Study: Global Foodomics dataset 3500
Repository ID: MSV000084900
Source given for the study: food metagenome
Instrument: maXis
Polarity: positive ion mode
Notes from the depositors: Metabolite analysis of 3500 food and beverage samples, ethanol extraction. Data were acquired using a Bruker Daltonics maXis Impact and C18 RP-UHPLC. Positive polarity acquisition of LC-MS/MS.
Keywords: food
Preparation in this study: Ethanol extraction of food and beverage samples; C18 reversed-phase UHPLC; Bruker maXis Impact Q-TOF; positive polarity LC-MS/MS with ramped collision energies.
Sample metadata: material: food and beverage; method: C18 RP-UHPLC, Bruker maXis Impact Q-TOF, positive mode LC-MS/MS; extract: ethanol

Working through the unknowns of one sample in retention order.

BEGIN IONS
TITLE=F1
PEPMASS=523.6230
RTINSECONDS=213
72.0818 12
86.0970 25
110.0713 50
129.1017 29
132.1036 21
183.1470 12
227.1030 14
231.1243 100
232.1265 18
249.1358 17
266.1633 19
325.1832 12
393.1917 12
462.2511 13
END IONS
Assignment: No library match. No confident formula. Small ions: 110.0713 C5H8N3+, 86.0970 C5H12N+.

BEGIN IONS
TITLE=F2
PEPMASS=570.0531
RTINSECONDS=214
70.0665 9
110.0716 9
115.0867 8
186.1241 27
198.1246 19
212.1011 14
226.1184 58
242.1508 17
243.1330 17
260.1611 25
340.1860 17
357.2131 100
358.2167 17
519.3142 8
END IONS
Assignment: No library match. No confident formula. Small ions: 115.0867 C5H11N2O+, 110.0716 C5H8N3+.

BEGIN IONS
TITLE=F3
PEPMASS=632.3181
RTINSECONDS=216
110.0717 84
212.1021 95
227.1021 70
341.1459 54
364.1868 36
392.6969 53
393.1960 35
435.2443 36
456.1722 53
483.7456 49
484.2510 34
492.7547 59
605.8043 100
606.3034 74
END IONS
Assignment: Ion C27H46N5O12+, likely [M+H]+ of C27H45N5O12; structure open. This scan alone may not settle the call.
Peak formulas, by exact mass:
- 484.2510 = C19H38N3O11+
- 456.1722 = C18H26N5O9+
- 435.2443 = C18H35N4O8+
- 393.1960 = C24H27NO4+•
- 364.1868 = C18H26N3O5+
- 110.0717 = C5H8N3+

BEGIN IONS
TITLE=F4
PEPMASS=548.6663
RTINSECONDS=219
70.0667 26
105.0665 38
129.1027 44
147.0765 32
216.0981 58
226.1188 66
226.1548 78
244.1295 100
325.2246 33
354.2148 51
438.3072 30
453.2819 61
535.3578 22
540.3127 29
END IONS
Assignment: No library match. No confident formula. Small ions: 147.0765 C5H11N2O3+, 129.1027 C6H13N2O+, 105.0665 C3H9N2O2+.

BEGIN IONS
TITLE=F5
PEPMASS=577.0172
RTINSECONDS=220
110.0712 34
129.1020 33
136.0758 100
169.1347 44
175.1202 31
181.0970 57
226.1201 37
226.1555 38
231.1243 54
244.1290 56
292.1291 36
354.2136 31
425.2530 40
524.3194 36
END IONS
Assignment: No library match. No confident formula. Small ions: 169.1347 C9H17N2O+, 110.0712 C5H8N3+.

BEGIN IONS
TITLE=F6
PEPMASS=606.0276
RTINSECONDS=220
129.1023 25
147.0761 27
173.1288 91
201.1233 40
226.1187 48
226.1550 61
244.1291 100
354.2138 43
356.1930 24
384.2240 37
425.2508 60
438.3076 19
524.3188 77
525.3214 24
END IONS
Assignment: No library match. No confident formula. Small ions: 147.0761 C5H11N2O3+.

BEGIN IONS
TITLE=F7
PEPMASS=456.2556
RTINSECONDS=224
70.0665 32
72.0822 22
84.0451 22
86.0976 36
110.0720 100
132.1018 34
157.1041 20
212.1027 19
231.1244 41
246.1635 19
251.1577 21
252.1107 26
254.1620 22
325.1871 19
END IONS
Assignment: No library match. No confident formula. Small ions: 84.0451 C4H6NO+.

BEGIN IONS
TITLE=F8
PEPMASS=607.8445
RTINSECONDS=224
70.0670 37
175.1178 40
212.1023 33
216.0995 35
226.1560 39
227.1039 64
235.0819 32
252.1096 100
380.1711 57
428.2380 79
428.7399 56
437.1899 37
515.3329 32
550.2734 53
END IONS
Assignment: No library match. No confident formula.

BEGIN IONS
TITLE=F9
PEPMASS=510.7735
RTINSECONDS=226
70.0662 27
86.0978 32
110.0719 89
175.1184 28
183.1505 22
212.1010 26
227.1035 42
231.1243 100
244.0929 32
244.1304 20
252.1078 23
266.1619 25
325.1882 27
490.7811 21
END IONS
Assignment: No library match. No confident formula.

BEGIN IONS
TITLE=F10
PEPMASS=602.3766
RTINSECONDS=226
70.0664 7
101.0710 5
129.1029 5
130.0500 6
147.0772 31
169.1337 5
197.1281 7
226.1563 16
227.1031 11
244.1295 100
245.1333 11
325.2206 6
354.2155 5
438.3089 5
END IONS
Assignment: Tentative composition C28H52N5O9+. This ion alone may not settle the call.
Peak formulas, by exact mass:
- 354.2155 = C16H28N5O4+
- 244.1295 = C10H18N3O4+
- 227.1031 = C10H15N2O4+
- 226.1563 = C11H20N3O2+
- 169.1337 = C9H17N2O+
- 147.0772 = C5H11N2O3+
- 130.0500 = C5H8NO3+
- 129.1029 = C6H13N2O+
- 101.0710 = C4H9N2O+

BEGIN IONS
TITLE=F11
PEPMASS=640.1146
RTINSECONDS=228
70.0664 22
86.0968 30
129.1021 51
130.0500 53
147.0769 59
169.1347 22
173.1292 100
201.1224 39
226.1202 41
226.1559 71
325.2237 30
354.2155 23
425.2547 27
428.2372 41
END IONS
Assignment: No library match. No confident formula. Small ions: 173.1292 C8H17N2O2+, 169.1347 C9H17N2O+, 147.0769 C5H11N2O3+, 130.0500 C5H8NO3+, 86.0968 C5H12N+.

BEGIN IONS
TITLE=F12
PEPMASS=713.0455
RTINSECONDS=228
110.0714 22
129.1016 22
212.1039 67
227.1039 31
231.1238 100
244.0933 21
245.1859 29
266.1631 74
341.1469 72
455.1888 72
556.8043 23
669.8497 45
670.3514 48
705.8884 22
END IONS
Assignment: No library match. No confident formula. Small ions: 110.0714 C5H8N3+.

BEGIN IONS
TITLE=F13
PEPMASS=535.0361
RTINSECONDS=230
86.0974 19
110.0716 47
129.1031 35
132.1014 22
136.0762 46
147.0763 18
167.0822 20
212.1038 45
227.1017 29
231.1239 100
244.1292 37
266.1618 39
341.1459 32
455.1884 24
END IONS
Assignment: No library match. No confident formula. Small ions: 167.0822 C8H11N2O2+, 147.0763 C5H11N2O3+, 136.0762 C8H10NO+, 129.1031 C6H13N2O+, 110.0716 C5H8N3+, 86.0974 C5H12N+.

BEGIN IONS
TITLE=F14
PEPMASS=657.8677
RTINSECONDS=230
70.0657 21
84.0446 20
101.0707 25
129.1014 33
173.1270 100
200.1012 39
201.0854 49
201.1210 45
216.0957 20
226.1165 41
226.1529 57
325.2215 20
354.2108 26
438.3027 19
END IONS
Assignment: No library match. No confident formula. Small ions: 101.0707 C4H9N2O+, 84.0446 C4H6NO+, 70.0657 C4H8N+.

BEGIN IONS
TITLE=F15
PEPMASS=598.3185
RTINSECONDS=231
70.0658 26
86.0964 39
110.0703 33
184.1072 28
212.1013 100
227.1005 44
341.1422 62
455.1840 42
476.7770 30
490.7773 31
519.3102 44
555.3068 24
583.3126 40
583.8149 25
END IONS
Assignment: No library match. No confident formula. Small ions: 86.0964 C5H12N+, 70.0658 C4H8N+.

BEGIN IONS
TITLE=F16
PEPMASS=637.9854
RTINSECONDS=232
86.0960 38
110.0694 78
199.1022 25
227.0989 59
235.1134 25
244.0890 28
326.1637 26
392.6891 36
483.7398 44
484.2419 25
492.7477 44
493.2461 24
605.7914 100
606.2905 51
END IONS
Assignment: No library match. No confident formula. Small ions: 86.0960 C5H12N+.

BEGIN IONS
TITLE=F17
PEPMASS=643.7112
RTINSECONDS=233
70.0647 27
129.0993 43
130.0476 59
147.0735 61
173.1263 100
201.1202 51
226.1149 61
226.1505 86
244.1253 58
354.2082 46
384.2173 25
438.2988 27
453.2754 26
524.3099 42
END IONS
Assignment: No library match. No confident formula. Small ions: 70.0647 C4H8N+.

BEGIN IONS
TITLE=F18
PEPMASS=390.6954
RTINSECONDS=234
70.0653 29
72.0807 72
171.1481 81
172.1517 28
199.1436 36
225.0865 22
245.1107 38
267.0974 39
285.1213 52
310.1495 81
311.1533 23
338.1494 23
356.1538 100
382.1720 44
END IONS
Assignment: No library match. No confident formula. Small ions: 72.0807 C4H10N+, 70.0653 C4H8N+.

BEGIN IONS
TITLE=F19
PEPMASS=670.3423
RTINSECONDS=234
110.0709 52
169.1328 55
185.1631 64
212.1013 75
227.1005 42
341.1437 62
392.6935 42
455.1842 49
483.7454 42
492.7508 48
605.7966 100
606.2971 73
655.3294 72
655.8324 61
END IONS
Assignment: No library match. No confident formula. Small ions: 110.0709 C5H8N3+.

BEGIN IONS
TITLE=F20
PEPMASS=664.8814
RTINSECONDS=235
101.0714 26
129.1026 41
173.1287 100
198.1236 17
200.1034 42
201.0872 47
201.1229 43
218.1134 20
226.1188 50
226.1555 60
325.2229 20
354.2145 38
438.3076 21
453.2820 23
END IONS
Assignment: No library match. No confident formula. Small ions: 129.1026 C6H13N2O+, 101.0714 C4H9N2O+.

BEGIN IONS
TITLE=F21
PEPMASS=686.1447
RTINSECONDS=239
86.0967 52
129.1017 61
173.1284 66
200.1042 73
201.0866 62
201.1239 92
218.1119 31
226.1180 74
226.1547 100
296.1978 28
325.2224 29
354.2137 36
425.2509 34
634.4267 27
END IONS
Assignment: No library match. No confident formula. Small ions: 86.0967 C5H12N+.

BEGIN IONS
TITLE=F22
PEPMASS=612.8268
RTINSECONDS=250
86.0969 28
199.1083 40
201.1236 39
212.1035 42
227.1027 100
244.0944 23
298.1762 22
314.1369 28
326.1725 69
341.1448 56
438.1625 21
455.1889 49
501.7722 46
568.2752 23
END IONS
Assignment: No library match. No confident formula. Small ions: 86.0969 C5H12N+.

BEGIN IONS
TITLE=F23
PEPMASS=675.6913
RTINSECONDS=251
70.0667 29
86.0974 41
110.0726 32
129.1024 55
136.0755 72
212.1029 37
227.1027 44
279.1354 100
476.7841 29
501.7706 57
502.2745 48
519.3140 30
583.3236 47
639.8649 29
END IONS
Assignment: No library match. No confident formula. Small ions: 86.0974 C5H12N+.

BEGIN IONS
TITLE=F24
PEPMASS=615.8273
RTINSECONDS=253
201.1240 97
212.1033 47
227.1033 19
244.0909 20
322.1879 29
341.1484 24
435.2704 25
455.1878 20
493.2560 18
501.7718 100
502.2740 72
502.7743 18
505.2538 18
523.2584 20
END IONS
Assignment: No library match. No confident formula.

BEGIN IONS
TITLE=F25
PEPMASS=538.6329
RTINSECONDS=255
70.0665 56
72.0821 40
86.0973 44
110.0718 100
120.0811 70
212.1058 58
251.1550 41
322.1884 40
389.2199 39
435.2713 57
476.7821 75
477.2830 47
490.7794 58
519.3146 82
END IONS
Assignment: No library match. No confident formula. Small ions: 120.0811 C8H10N+, 86.0973 C5H12N+.

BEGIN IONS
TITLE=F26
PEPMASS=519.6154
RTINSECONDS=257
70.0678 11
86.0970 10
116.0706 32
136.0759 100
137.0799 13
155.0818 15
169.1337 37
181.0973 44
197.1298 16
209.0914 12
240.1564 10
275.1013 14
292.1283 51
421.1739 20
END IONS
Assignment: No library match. No confident formula. Small ions: 155.0818 C7H11N2O2+, 136.0759 C8H10NO+, 116.0706 C5H10NO2+, 86.0970 C5H12N+.

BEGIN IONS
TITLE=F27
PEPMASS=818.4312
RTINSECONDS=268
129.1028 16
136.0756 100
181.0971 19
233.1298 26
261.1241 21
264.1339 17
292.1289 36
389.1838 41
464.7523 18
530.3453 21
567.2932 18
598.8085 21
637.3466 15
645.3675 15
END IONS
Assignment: Tentative composition C39H60N7O12+. This ion alone may not settle the call.
Peak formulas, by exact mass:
- 637.3466 = C31H49N4O10+
- 389.1838 = C19H25N4O5+
- 292.1289 = C14H18N3O4+
- 261.1241 = C14H17N2O3+
- 233.1298 = C13H17N2O2+
- 181.0971 = C9H13N2O2+
- 136.0756 = C8H10NO+
- 129.1028 = C6H13N2O+

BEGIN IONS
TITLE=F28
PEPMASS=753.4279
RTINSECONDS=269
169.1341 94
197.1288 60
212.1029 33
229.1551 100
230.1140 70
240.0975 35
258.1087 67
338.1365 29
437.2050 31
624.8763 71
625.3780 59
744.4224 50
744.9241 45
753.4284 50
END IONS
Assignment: Tentative composition C36H65O16+. This ion alone may not settle the call. Some main peaks are unassigned, so the spectrum may be mixed.

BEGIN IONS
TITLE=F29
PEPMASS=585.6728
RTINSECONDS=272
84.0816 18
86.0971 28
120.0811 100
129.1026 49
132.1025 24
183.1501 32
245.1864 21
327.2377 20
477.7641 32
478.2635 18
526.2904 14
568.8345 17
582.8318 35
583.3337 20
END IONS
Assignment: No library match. No confident formula. Small ions: 132.1025 C6H14NO2+, 129.1026 C6H13N2O+, 120.0811 C8H10N+, 86.0971 C5H12N+, 84.0816 C5H10N+.
